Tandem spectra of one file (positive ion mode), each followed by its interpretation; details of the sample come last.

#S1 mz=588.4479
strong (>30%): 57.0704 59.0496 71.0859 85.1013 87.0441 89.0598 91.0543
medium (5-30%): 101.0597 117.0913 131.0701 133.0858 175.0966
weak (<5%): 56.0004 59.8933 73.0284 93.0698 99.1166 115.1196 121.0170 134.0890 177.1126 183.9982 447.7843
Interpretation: C32H62NO8+; most likely C32H58O8 as [M+NH4]+. No structure assigned. RT = 491 s.
Assigned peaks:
  m/z 57.0704 C4H9+
  m/z 59.0496 C3H7O+
  m/z 71.0859 C5H11+
  m/z 73.0284 C3H5O2+
  m/z 85.1013 C6H13+
  m/z 87.0441 C4H7O2+
  m/z 91.0543 C7H7+
  m/z 93.0698 C7H9+
  m/z 101.0597 C5H9O2+
  m/z 117.0913 C6H13O2+
  m/z 131.0701 C6H11O3+
  m/z 175.0966 C8H15O4+

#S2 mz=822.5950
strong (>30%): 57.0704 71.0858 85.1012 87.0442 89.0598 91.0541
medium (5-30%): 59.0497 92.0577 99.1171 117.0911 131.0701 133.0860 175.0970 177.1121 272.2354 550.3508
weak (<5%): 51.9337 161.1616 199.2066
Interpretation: By mass alone: 133.0860 C6H13O3+, 131.0701 C6H11O3+, 117.0911 C6H13O2+, 99.1171 C7H15+, 91.0541 C7H7+, 89.0598 C4H9O2+, 87.0442 C4H7O2+, 85.1012 C6H13+, 71.0858 C5H11+, 59.0497 C3H7O+, 57.0704 C4H9+. Often a marker: 133.0860 (polyethylene glycol unit), 91.0541 (benzyl or tropylium), 89.0598 (polyethylene glycol unit); isomers are possible. RT = 492 s

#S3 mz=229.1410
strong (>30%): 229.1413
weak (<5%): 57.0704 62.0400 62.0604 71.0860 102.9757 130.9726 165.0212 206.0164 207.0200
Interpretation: Tentative composition C10H22NaO4+. RT = 493 s

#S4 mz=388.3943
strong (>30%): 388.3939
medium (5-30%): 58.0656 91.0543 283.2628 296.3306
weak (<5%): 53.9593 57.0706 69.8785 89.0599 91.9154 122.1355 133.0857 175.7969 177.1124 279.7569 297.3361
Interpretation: Tentative formulas, best first: C27H50N+ (42% of fragment height). Assuming C27H50N+: assigned ions: 296.3306 C20H42N+, 91.0543 C7H7+, 58.0656 C3H8N+. RT = 493 s

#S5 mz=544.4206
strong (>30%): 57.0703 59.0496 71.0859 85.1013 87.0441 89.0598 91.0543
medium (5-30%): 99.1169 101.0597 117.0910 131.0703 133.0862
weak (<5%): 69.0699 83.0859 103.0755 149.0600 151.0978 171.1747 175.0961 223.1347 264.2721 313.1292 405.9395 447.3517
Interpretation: Tentative composition C30H58NO7+. The call may need more than this one scan. RT = 494 s.
Assigned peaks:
  m/z 57.0703 C4H9+
  m/z 59.0496 C3H7O+
  m/z 71.0859 C5H11+
  m/z 85.1013 C6H13+
  m/z 87.0441 C4H7O2+
  m/z 91.0543 C7H7+
  m/z 99.1169 C7H15+
  m/z 101.0597 C5H9O2+
  m/z 103.0755 C5H11O2+
  m/z 117.0910 C6H13O2+
  m/z 131.0703 C6H11O3+
  m/z 149.0600 C9H9O2+

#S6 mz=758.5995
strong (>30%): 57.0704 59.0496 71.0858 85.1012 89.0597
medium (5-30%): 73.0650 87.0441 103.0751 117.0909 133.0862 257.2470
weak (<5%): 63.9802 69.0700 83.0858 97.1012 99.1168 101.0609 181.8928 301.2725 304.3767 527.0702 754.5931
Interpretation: C39H84NO12+; most likely C39H80O12 as [M+NH4]+. No structure assigned. Class: Organooxygen compounds. RT = 495 s.
Possible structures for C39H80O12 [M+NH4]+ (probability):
  0.49 CCCCCCCCCCCCOCC(C)OCC(C)OCC(C)OCC(C)OCC(C)OCCOCCOCCOCCOCCOCCO
  0.51 something else
Assigned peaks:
  m/z 57.0704 C4H9+
  m/z 59.0496 C3H7O+
  m/z 69.0700 C5H9+
  m/z 71.0858 C5H11+
  m/z 73.0650 C4H9O+
  m/z 83.0858 C6H11+
  m/z 85.1012 C6H13+
  m/z 87.0441 C4H7O2+
  m/z 89.0597 C4H9O2+
  m/z 97.1012 C7H13+
  m/z 99.1168 C7H15+
  m/z 103.0751 C5H11O2+
  m/z 117.0909 C6H13O2+
  m/z 133.0862 C6H13O3+
  m/z 257.2470 C16H33O2+

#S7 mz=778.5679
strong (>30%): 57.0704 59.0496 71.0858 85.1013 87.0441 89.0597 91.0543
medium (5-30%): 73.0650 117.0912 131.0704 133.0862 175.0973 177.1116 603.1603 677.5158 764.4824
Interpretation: By mass alone: 133.0862 C6H13O3+, 131.0704 C6H11O3+, 117.0912 C6H13O2+, 91.0543 C7H7+, 89.0597 C4H9O2+, 87.0441 C4H7O2+, 85.1013 C6H13+, 73.0650 C4H9O+, 71.0858 C5H11+, 59.0496 C3H7O+, 57.0704 C4H9+. Often a marker: 133.0862 (polyethylene glycol unit), 91.0543 (benzyl or tropylium), 89.0597 (polyethylene glycol unit); isomers are possible. RT = 496 s

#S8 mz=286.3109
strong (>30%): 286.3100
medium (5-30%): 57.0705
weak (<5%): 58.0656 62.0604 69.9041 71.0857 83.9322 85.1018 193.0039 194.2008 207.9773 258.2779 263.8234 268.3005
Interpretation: C18H40NO+; most likely C18H39NO as [M+H]+. No structure assigned. RT = 497 s.
Assigned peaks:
  m/z 57.0705 C4H9+
  m/z 58.0656 C3H8N+
  m/z 62.0604 C2H8NO+
  m/z 71.0857 C5H11+
  m/z 85.1018 C6H13+
  m/z 268.3005 C18H38N+ loss of H2O
  m/z 286.3100 C18H40NO+ precursor

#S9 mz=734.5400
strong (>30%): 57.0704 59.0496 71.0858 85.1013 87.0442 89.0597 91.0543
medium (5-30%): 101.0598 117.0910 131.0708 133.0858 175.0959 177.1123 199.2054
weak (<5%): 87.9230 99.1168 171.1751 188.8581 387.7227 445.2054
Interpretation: Tentative formulas, best first: C39H76NO11+ (88% of fragment height). Assuming C39H76NO11+: assigned ions: 199.2054 C13H27O+, 175.0959 C8H15O4+, 171.1751 C11H23O+, 131.0708 C6H11O3+, 117.0910 C6H13O2+, 101.0598 C5H9O2+, 99.1168 C7H15+, 91.0543 C7H7+, 87.0442 C4H7O2+, 85.1013 C6H13+, 71.0858 C5H11+, 59.0496 C3H7O+, 57.0704 C4H9+. RT = 498 s

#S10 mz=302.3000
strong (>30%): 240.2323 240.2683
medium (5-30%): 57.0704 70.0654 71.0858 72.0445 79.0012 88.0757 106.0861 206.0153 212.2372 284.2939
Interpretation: By mass alone: 88.0757 C4H10NO+, 72.0445 C3H6NO+, 71.0858 C5H11+, 70.0654 C4H8N+, 57.0704 C4H9+. RT = 498 s

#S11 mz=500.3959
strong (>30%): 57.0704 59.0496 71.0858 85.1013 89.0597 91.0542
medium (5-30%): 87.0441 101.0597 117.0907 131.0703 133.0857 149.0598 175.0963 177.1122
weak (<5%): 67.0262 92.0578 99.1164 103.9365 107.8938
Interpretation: Tentative formulas, best first: C28H54NO6+ (91% of fragment height). By mass alone: 133.0857 C6H13O3+, 131.0703 C6H11O3+, 117.0907 C6H13O2+, 101.0597 C5H9O2+, 91.0542 C7H7+, 89.0597 C4H9O2+, 87.0441 C4H7O2+, 85.1013 C6H13+, 71.0858 C5H11+, 59.0496 C3H7O+, 57.0704 C4H9+. Often a marker: 133.0857 (polyethylene glycol unit), 91.0542 (benzyl or tropylium), 89.0597 (polyethylene glycol unit); isomers are possible. RT = 499 s

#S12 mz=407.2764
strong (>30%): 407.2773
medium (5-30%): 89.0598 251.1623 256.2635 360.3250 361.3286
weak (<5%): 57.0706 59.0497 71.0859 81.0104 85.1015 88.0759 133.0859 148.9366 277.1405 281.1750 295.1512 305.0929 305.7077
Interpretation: By mass alone: 133.0859 C6H13O3+, 89.0598 C4H9O2+, 88.0759 C4H10NO+, 85.1015 C6H13+, 71.0859 C5H11+, 59.0497 C3H7O+. Often a marker: 133.0859 (polyethylene glycol unit), 89.0598 (polyethylene glycol unit); isomers are possible. RT = 499 s

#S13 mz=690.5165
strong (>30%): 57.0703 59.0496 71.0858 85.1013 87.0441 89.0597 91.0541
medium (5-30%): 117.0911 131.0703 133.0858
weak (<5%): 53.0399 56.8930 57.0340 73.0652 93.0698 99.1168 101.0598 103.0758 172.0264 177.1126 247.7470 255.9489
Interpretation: Tentative formulas, best first: C37H72NO10+ (92% of fragment height). By mass alone: 133.0858 C6H13O3+, 131.0703 C6H11O3+, 117.0911 C6H13O2+, 91.0541 C7H7+, 89.0597 C4H9O2+, 87.0441 C4H7O2+, 85.1013 C6H13+, 71.0858 C5H11+, 59.0496 C3H7O+, 57.0703 C4H9+. Often a marker: 133.0858 (polyethylene glycol unit), 91.0541 (benzyl or tropylium), 89.0597 (polyethylene glycol unit); isomers are possible. RT = 502 s

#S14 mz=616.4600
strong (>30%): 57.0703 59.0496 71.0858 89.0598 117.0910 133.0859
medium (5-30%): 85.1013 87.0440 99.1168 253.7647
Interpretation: Tentatively PPG (10), CC(O)COC(C)COC(C)COC(C)COC(C)COC(C)COC(C)COC(C)COC(C)COC(C)CO (C30H62O11, [M+NH4]+). Class: Organooxygen compounds. RT = 503 s.
Possible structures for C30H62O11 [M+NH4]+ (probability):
  0.59 PPG (10), CC(O)COC(C)COC(C)COC(C)COC(C)COC(C)COC(C)COC(C)COC(C)COC(C)CO
  0.41 something else
Assigned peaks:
  m/z 57.0703 C4H9+
  m/z 59.0496 C3H7O+
  m/z 71.0858 C5H11+
  m/z 85.1013 C6H13+
  m/z 87.0440 C4H7O2+
  m/z 89.0598 C4H9O2+
  m/z 99.1168 C7H15+
  m/z 117.0910 C6H13O2+
  m/z 133.0859 C6H13O3+

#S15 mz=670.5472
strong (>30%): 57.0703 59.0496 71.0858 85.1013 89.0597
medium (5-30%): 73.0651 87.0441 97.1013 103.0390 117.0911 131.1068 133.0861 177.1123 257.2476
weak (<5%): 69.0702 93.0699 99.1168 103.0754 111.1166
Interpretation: C35H76NO10+; most likely C35H72O10 as [M+NH4]+. No structure assigned. Class: Organooxygen compounds. RT = 503 s.
Possible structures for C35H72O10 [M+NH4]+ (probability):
  0.07 CCCCCCCCCCCCOCC(C)OCC(C)OCC(C)OCC(C)OCC(C)OCCOCCOCCOCCO
  0.07 CCCCCCCCCCCCOCCOCCOCCOCCOCCOCCOCCOCCOCCOCCCCC
  0.05 CCCCCCCCCCCCOCCOCCOCCOCCOC(C)COC(C)COC(C)COC(C)COC(C)CO
  0.05 CCCCCCCCCCCCOCCOCCOCCOCCOCCOCCOCCOCCOCCOCC(C)CC
  0.76 something else
Assigned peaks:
  m/z 57.0703 C4H9+
  m/z 59.0496 C3H7O+
  m/z 71.0858 C5H11+
  m/z 73.0651 C4H9O+
  m/z 85.1013 C6H13+
  m/z 87.0441 C4H7O2+
  m/z 97.1013 C7H13+
  m/z 103.0390 C4H7O3+
  m/z 117.0911 C6H13O2+
  m/z 131.1068 C7H15O2+
  m/z 257.2476 C16H33O2+

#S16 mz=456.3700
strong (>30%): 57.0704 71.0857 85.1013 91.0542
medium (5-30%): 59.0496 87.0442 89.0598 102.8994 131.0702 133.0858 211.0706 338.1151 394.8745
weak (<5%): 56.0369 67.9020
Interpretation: By mass alone: 133.0858 C6H13O3+, 131.0702 C6H11O3+, 91.0542 C7H7+, 89.0598 C4H9O2+, 87.0442 C4H7O2+, 85.1013 C6H13+, 71.0857 C5H11+, 59.0496 C3H7O+, 57.0704 C4H9+. Often a marker: 133.0858 (polyethylene glycol unit), 91.0542 (benzyl or tropylium), 89.0598 (polyethylene glycol unit); isomers are possible. RT = 504 s

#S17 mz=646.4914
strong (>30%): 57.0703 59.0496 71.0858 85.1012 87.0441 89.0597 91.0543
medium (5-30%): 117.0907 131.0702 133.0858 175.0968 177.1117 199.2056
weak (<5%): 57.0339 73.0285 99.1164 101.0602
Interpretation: By mass alone: 133.0858 C6H13O3+, 131.0702 C6H11O3+, 117.0907 C6H13O2+, 91.0543 C7H7+, 89.0597 C4H9O2+, 87.0441 C4H7O2+, 85.1012 C6H13+, 71.0858 C5H11+, 59.0496 C3H7O+, 57.0703 C4H9+. Often a marker: 133.0858 (polyethylene glycol unit), 91.0543 (benzyl or tropylium), 89.0597 (polyethylene glycol unit); isomers are possible. RT = 505 s

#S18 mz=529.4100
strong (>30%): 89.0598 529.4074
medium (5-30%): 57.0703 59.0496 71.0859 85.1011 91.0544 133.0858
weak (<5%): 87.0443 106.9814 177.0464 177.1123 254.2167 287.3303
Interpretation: Tentative formulas, best first: C30H57O7+ (80% of fragment height). If right, neutral C30H56O7, [M+H]+. Assuming C30H57O7+: fragments: 91.0544 C7H7+, 87.0443 C4H7O2+, 85.1011 C6H13+, 71.0859 C5H11+, 59.0496 C3H7O+, 57.0703 C4H9+. RT = 506 s

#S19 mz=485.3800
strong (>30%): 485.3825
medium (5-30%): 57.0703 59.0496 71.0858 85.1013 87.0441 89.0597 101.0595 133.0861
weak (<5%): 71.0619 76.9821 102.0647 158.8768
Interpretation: By mass alone: 133.0861 C6H13O3+, 101.0595 C5H9O2+, 89.0597 C4H9O2+, 87.0441 C4H7O2+, 85.1013 C6H13+, 71.0858 C5H11+, 59.0496 C3H7O+, 57.0703 C4H9+. Often a marker: 133.0861 (polyethylene glycol unit), 89.0597 (polyethylene glycol unit); isomers are possible. RT = 507 s

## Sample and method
MS platform: Q Exactive
Study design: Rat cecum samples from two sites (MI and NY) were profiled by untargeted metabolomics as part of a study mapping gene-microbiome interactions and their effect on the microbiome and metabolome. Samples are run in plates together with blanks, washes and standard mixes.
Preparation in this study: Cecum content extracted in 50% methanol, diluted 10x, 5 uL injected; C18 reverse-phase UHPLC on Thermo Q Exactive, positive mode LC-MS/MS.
This injection: method: C18 reverse phase, positive mode, Q Exactive; material: standard mix; run type: standard
Dataset: CMI - SEED - Cecum Metabolomics
